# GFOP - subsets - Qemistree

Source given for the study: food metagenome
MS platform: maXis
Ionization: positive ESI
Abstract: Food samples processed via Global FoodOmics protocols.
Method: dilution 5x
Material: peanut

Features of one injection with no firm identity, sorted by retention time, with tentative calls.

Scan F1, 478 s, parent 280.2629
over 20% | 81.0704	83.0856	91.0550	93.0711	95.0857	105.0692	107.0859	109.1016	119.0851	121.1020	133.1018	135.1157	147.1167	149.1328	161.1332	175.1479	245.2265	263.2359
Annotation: Tentatively the lipid FA 18:2 amide (C18H33NO, [M+H]+). Estimated probability 0.65.
Peak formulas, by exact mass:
  m/z 263.2359 C18H31O+ loss of NH3
  m/z 245.2265 C18H29+ loss of H2O + NH3
  m/z 149.1328 C11H17+ loss of C7H17NO
  m/z 147.1167 C11H15+ loss of C7H19NO
  m/z 133.1018 C10H13+ loss of C8H21NO
  m/z 121.1020 C9H13+ loss of C9H21NO
  m/z 119.0851 C9H11+ loss of C9H23NO
  m/z 109.1016 C8H13+ loss of C10H21NO
  m/z 107.0859 C8H11+ loss of C10H23NO
  m/z 105.0692 C8H9+ loss of C10H25NO
  m/z 95.0857 C7H11+ loss of C11H23NO
  m/z 91.0550 C7H7+ loss of C11H27NO
  m/z 83.0856 C6H11+ loss of C12H23NO
  m/z 81.0704 C6H9+ loss of C12H25NO

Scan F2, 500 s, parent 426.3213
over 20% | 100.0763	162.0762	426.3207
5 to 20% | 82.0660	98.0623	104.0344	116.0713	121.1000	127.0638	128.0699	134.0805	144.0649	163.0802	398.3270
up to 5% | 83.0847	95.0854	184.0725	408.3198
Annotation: Tentative composition C24H44NO5+. Estimated probability 0.76.
Peak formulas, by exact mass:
  m/z 426.3207 C24H44NO5+ (precursor)
  m/z 398.3270 C23H44NO4+ loss of CO
  m/z 162.0762 C6H12NO4+
  m/z 144.0649 C6H10NO3+
  m/z 134.0805 C5H12NO3+
  m/z 128.0699 C6H10NO2+
  m/z 116.0713 C5H10NO2+
  m/z 104.0344 C3H6NO3+
  m/z 100.0763 C5H10NO+
  m/z 95.0854 C7H11+
  m/z 83.0847 C6H11+
  m/z 82.0660 C5H8N+

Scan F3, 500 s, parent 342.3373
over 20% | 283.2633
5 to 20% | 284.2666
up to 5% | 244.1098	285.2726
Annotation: [M]+ of C21H44NO2; a weak lead is hexadecanoylcholine, CCCCCCCCCCCCCCCC(=O)OCC[N+](C)(C)C or something close to it. Estimated probability 0.52.
Peak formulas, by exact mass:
  m/z 283.2633 C18H35O2+ loss of C3H9N
Possible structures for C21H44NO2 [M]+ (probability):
  hexadecanoylcholine, CCCCCCCCCCCCCCCC(=O)OCC[N+](C)(C)C: 0.43
  other: 0.57

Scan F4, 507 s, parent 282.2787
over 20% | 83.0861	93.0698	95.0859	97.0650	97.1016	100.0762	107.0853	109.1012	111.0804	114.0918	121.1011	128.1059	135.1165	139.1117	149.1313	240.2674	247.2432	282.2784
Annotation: Tentatively the lipid FA 18:1 amide (C18H35NO, [M+H]+). Estimated probability 0.51.
Peak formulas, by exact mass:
  m/z 282.2784 C18H36NO+ (precursor)
  m/z 247.2432 C18H31+ loss of H2O + NH3
  m/z 139.1117 C9H15O+ loss of C9H21N
  m/z 135.1165 C10H15+ loss of C8H21NO
  m/z 121.1011 C9H13+ loss of C9H23NO
  m/z 114.0918 C6H12NO+ loss of C12H24
  m/z 111.0804 C7H11O+ loss of C11H25N
  m/z 109.1012 C8H13+ loss of C10H23NO
  m/z 107.0853 C8H11+ loss of C10H25NO
  m/z 100.0762 C5H10NO+ loss of C13H26
  m/z 97.1016 C7H13+ loss of C11H23NO
  m/z 97.0650 C6H9O+ loss of C12H27N
  m/z 95.0859 C7H11+ loss of C11H25NO
  m/z 93.0698 C7H9+ loss of C11H27NO
  m/z 83.0861 C6H11+ loss of C12H25NO

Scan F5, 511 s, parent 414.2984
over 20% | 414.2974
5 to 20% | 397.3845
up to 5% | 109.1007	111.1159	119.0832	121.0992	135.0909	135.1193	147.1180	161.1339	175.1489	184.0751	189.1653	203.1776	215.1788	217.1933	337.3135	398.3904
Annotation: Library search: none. No formula scored well. Low-mass fragments fit 109.1007 C8H13+.

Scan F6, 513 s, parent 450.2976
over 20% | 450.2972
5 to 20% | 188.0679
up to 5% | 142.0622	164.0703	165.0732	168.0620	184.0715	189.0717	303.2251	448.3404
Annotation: Tentatively the lipid FA 18:2 amide of phenylalanine (C27H41NO3, [M+Na]+). Another ion of the same compound would help confirm this. Estimated probability 0.60.
Peak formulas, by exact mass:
  m/z 450.2972 C27H41NNaO3+ (precursor)
  m/z 188.0679 C9H11NNaO2+
  m/z 164.0703 C9H10NO2+
  m/z 142.0622 C8H9NNa+

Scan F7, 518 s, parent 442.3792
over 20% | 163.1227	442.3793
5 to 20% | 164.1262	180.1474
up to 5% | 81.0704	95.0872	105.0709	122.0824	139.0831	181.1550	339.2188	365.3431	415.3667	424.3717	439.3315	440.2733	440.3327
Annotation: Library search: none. Formula candidates: C28H48N3O+, score 0.73. Top candidate: [M+H]+ of C28H47N3O. Low-mass fragments fit 163.1227 C10H15N2+.

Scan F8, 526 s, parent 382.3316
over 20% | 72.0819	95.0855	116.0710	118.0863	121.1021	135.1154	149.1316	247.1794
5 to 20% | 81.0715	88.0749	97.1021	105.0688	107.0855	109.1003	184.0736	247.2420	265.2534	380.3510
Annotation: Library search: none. No formula scored well. Low-mass fragments fit 118.0863 C5H12NO2+, 116.0710 C5H10NO2+, 107.0855 C8H11+, 95.0855 C7H11+.

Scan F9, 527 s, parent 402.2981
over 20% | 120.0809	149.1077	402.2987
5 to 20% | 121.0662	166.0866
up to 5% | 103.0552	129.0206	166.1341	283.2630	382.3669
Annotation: Tentatively the lipid FA 16:1 amide of phenylalanine (C25H39NO3, [M+H]+). Estimated probability 0.69.
Peak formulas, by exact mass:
  m/z 402.2987 C25H40NO3+ (precursor)
  m/z 283.2630 C18H35O2+ loss of C7H5NO
  m/z 166.0866 C9H12NO2+
  m/z 120.0809 C8H10N+
  m/z 103.0552 C8H7+

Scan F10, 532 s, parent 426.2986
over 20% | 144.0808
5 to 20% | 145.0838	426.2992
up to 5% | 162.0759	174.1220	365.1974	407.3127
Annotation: [M+Na]+ of C25H41NO3; probably Phe-C16:0, CCCCCCCCCCCCCCCC(=O)NC(Cc1ccccc1)C(=O)O or a near isomer. Class: Carboxylic acids and derivatives. Another ion of the same compound would help confirm this. Estimated probability 0.71.
Peak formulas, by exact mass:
  m/z 426.2992 C25H41NNaO3+ (precursor)
  m/z 144.0808 C10H10N+

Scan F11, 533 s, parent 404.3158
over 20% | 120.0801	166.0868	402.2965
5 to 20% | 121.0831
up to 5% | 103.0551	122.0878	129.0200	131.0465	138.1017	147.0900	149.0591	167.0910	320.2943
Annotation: Tentative composition C25H42NO3+. This spectrum alone may not be enough to confirm it. Estimated probability 0.68.
Peak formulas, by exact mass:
  m/z 166.0868 C9H12NO2+
  m/z 120.0801 C8H10N+
Possible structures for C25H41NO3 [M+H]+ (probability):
  Phe-C16:0, CCCCCCCCCCCCCCCC(=O)NC(Cc1ccccc1)C(=O)O: 0.21
  other: 0.79

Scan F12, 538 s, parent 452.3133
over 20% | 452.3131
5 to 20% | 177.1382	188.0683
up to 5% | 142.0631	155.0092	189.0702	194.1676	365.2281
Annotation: Ion formula C27H43NNaO3+; adduct and structure open. Another ion of the same compound would help confirm this.

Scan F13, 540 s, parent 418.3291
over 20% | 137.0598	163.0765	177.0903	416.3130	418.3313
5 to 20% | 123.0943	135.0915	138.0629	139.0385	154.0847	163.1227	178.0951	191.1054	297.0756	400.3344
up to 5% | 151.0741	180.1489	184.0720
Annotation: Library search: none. No formula scored well. Low-mass fragments fit 163.1227 C10H15N2+, 135.0915 C8H11N2+.

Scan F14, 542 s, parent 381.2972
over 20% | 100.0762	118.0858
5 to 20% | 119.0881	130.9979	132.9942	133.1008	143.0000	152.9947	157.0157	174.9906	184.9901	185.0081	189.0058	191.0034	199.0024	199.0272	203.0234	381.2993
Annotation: Tentative composition C21H42NaO4+. Another ion of the same compound would help confirm this. Much of the strong signal is not assigned to this ion.

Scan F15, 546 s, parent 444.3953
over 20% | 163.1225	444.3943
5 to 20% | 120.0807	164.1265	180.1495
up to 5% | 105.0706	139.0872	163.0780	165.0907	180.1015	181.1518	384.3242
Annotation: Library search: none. Formula candidates: C28H50N3O+, score 0.75. Top candidate: [M+H]+ of C28H49N3O. If C28H50N3O+: main product ions: 180.1495 C10H18N3+, 163.1225 C10H15N2+, 120.0807 C8H10N+.
